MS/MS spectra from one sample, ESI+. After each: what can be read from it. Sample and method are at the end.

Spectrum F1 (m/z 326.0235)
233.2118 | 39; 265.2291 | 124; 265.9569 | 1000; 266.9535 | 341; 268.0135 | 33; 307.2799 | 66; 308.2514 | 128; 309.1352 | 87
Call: Likely siloxane background ion. A better scan would help confirm this. Estimated probability 0.93. RT 80.7 min.

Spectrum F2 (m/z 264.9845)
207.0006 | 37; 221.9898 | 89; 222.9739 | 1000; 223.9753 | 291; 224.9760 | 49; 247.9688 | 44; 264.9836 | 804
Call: Likely inorganic or metal-containing ion. Estimated probability 0.80. RT 80.7 min.

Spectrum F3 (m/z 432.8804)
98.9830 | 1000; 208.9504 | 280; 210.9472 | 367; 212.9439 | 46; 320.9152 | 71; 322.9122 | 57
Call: Likely inorganic or metal-containing ion. Estimated probability 0.80. RT 81.3 min.

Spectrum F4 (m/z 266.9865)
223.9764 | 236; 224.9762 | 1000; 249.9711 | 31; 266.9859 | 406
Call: Likely inorganic or metal-containing ion. Estimated probability 0.80. RT 81.5 min.

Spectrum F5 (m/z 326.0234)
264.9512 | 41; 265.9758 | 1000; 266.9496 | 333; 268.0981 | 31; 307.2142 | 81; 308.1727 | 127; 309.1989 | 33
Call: Likely inorganic or metal-containing ion. Estimated probability 0.80. RT 81.7 min.

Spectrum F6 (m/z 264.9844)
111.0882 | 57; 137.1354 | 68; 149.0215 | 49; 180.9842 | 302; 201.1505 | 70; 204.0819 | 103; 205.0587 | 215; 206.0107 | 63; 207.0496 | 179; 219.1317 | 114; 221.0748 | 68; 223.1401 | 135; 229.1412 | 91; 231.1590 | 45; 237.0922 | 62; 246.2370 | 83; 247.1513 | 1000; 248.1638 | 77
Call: Likely inorganic or metal-containing ion. A better scan would help confirm this. Estimated probability 0.78. RT 81.8 min.

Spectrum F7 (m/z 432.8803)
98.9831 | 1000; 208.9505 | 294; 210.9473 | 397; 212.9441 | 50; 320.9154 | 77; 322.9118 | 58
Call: Likely inorganic or metal-containing ion. Estimated probability 0.80. RT 82.3 min.

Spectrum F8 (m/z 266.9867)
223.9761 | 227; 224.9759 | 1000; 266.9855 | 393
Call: Likely inorganic or metal-containing ion. Estimated probability 0.80. RT 82.5 min.

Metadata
Source: Homo sapiens
Acquired on: LTQ Orbitrap Velos
This injection: treatment: mock infection; method: lipidomics LC-MS/MS, positive mode, C18 column, LTQ Orbitrap Velos; time: 48 h; extract: MPLEx chloroform/methanol, organic phase (lipids); material: cultured lung cells, lipid extract; strain: Calu-3
Data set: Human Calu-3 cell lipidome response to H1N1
